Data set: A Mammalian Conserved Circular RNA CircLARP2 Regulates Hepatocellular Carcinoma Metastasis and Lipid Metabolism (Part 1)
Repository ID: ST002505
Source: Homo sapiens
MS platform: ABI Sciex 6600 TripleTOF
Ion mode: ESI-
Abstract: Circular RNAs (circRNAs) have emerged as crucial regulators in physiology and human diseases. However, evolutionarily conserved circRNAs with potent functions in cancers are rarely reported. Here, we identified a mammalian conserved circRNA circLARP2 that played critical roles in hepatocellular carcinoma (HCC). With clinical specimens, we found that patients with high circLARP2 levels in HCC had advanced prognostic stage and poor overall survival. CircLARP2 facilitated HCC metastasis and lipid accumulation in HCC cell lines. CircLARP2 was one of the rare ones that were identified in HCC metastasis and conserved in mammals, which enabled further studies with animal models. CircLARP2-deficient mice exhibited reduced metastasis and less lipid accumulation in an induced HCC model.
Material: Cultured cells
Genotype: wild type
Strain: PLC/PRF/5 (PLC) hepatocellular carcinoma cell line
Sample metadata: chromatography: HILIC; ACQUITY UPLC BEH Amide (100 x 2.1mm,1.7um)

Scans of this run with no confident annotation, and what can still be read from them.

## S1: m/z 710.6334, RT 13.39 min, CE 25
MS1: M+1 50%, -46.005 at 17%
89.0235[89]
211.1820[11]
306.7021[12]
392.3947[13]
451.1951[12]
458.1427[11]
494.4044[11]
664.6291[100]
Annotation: Ion formula probably C43H84NO6-.

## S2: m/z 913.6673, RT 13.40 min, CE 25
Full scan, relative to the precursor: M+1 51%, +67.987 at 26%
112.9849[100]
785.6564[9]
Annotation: Ion formula probably C48H95N2NaO10P-. This ion alone may not settle the call.

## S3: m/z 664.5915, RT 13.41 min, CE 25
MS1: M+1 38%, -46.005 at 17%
93.0604[12]
101.0346[14]
217.2709[13]
267.2365[13]
364.3637[17]
408.3852[25] <C26H50NO2->
461.4050[12]
595.0358[13]
618.5861[100] <C40H76NO3- (CH2O2 lost)>
Annotation: Ion formula probably C41H78NO5-. A better scan would help confirm this.

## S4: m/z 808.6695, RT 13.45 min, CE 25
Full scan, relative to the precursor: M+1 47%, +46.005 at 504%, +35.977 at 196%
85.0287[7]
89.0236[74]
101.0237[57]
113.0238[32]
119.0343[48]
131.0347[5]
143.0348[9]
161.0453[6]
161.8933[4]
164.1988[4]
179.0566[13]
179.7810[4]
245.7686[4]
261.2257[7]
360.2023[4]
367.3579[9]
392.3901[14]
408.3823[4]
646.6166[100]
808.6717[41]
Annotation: [M-H]- of HexCer 42:2;O2, C48H91NO8.

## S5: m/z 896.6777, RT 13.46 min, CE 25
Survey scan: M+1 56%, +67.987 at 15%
84.9500[3]
138.0471[3]
170.1060[4]
259.2452[6]
303.2340[100] <C20H31O2->
363.3294[10]
389.3420[4]
436.8870[4]
485.8435[4]
550.4272[11] <C29H61NO6P->
782.2914[4]
836.6586[48] <C49H91NO7P- (C2H4O2 lost)>
Annotation: Probably PC O-42:4, C50H94NO7P, as [M+HCOO]-.

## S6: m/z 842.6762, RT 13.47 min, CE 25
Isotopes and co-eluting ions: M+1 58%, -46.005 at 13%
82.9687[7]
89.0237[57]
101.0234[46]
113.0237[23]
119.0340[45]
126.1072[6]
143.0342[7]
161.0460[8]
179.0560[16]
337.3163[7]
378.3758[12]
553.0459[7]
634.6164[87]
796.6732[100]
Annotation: Composition C48H92NO10-; not identified further.

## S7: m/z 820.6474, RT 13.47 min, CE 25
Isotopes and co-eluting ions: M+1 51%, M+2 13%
227.2012[3]
255.2338[100] <C16H31O2->
283.2646[4]
311.2961[5] <C20H39O2->
522.3947[7] <C27H57NO6P->
760.6264[41] <C43H87NO7P- (C2H4O2 lost)>
820.6456[4] <C45H91NO9P- precursor>
Annotation: A weak lead: PC O-36:0, C44H90NO7P, [M+HCOO]-.

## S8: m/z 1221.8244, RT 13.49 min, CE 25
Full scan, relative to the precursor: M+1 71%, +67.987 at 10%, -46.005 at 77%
89.0239[26] <C3H5O3->
92.0893[12]
100.0397[17]
101.0238[34] <C4H5O3->
109.0096[11]
113.0241[35] <C5H5O3->
119.0347[35] <C4H7O4->
125.8657[13]
143.0346[20] <C6H7O4->
161.0461[18] <C6H9O5->
179.0565[17] <C6H11O6->
202.0741[15]
301.9503[25] <CH4NO17->
528.2887[14]
782.6414[12]
810.6971[23]
972.7461[27]
1175.8124[100]
Annotation: Composition C63H117N2O20-; not identified further. Likely class: Sphingolipids.

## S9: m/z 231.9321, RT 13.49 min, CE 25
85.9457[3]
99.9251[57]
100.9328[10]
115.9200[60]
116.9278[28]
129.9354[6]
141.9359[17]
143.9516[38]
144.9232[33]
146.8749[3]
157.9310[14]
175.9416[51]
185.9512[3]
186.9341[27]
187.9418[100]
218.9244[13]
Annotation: Likely inorganic or metal-containing ion.

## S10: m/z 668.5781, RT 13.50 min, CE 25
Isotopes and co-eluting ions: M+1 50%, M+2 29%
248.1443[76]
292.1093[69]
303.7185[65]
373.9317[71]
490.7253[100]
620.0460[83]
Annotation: Composition C41H79ClNO3-; not identified further. This ion alone may not settle the call.

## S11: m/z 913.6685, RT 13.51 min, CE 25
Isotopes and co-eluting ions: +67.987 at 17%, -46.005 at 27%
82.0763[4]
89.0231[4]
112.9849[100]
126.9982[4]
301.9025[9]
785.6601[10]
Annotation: Ion formula probably C48H95N2NaO10P-. This ion alone may not settle the call.

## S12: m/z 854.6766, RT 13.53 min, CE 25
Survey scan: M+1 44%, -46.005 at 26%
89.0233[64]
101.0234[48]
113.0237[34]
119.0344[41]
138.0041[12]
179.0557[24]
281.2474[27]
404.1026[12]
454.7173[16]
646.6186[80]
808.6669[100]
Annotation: Composition C49H92NO10-; not identified further.

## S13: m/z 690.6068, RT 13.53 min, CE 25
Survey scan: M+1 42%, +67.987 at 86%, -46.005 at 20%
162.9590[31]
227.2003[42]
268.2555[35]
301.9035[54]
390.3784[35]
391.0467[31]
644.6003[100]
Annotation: Ion formula probably C43H80NO5-. Some main peaks are unassigned, so the spectrum may be mixed.

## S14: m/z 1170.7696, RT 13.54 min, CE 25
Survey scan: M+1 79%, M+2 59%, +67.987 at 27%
87.0083[7] <C3H3O3->
89.0236[59]
97.0287[6]
101.0236[48]
113.0239[26] <C5H5O3->
119.0343[26]
125.0237[6]
143.0345[38] <C6H7O4->
161.0453[69] <C6H9O5->
179.0561[100] <C6H11O6->
221.0667[45] <C8H13O7->
245.0672[8] <C10H13O7->
263.0751[26]
351.7907[6]
648.6325[21]
810.6814[29]
826.5740[6]
972.7529[9]
1134.7961[82]
1161.9363[6]
1167.1295[7]
1170.7692[91] <C60H113ClNO18- precursor>
Annotation: Tentatively CCCCCCCCCCCCCC=CC(O)C(COC1OC(COC2OC(CO)C(OC3OC(CO)C(O)C(O)C3O)C(O)C2O)C(O)C(O)C1O)NC(=O)CCCCCCCCCCCCCCCCCCCCCCC or a related isomer (C60H113NO18, [M+Cl]-).
Possible structures for C60H113NO18 [M+Cl]- (probability): CCCCCCCCCCCCCC=CC(O)C(COC1OC(CO)C(OC2OC(CO)C(OC3OC(CO)C(O)C(O)C3O)C(O)C2O)C(O)C1O)NC(=O)CCCCCCCCCCCCCCCCCCCCCCC: 13%; CCCCCCCCCCCCCC=CC(O)C(COC1OC(COC2OC(CO)C(OC3OC(CO)C(O)C(O)C3O)C(O)C2O)C(O)C(O)C1O)NC(=O)CCCCCCCCCCCCCCCCCCCCCCC: 9%; other: 78%

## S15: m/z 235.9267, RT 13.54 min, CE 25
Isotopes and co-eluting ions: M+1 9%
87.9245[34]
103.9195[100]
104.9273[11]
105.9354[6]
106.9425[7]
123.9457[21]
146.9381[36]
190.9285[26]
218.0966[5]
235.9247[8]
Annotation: Likely inorganic or metal-containing ion.

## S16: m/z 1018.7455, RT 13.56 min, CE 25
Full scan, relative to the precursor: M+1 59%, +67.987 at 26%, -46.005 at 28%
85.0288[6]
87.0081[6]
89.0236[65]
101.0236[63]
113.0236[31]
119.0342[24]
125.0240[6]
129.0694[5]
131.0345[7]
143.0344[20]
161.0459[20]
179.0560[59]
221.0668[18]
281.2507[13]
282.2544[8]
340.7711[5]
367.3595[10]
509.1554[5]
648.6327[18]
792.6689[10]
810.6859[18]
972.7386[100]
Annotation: Composition C59H103NO10P-; not identified further. What was isolated is the M+2 isotope of that ion.

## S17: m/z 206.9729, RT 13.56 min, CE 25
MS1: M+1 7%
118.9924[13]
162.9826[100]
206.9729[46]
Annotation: Likely inorganic or metal-containing ion.

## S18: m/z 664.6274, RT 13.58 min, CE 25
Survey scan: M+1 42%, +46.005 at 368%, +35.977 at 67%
84.8870[2]
253.2188[7] <C16H29O2->
255.2328[4] <C16H31O2->
267.2334[19] <C17H31O2->
279.2342[6] <C18H31O2->
284.2614[5] <C17H34NO2->
364.3615[7]
365.3431[17] <C24H45O2->
366.3759[9] <C24H48NO->
367.3601[4] <C24H47O2->
380.4511[3]
392.3898[19] <C26H50NO->
406.3715[6] <C26H48NO2->
408.3868[29] <C26H50NO2->
410.4041[5]
420.3860[17] <C27H50NO2->
598.6072[3]
614.5848[3]
616.6063[5] <C41H78NO2- (CH4O2 lost)>
628.6021[3]
634.6194[26]
664.6277[100] <C42H82NO4- precursor>
Annotation: Probably Cer 42:1;O3, C42H83NO4, as [M-H]-. This ion alone may not settle the call.

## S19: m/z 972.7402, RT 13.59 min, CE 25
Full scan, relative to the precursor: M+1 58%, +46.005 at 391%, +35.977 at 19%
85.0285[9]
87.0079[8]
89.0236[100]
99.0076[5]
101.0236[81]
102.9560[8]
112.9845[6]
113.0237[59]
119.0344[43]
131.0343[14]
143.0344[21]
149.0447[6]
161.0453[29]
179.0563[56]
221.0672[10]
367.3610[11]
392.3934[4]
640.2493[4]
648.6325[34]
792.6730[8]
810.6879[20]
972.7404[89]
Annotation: Composition C54H102NO13-; not identified further.

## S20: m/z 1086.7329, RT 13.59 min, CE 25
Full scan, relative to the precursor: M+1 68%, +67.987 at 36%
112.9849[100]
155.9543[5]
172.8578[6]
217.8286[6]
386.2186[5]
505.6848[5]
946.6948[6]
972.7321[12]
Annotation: Ion formula probably C56H105NNaO17-. This ion alone may not settle the call.

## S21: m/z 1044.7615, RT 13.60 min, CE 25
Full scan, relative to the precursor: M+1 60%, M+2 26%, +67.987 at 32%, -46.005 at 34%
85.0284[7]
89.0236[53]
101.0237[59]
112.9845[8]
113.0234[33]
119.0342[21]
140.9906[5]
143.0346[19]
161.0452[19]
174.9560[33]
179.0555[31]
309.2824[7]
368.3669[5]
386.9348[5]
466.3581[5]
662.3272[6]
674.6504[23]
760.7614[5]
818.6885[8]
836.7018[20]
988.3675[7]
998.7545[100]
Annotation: Composition C57H106NO15-; not identified further.

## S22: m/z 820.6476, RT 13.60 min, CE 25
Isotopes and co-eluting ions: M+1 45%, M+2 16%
255.2337[100] <C16H31O2->
281.2504[6] <C18H33O2->
619.2766[5]
737.1090[5]
760.6241[49] <C43H87NO7P- (C2H4O2 lost)>
Annotation: A weak lead: PE O-38:0, C43H88NO7P, [M+CH3COO]-.
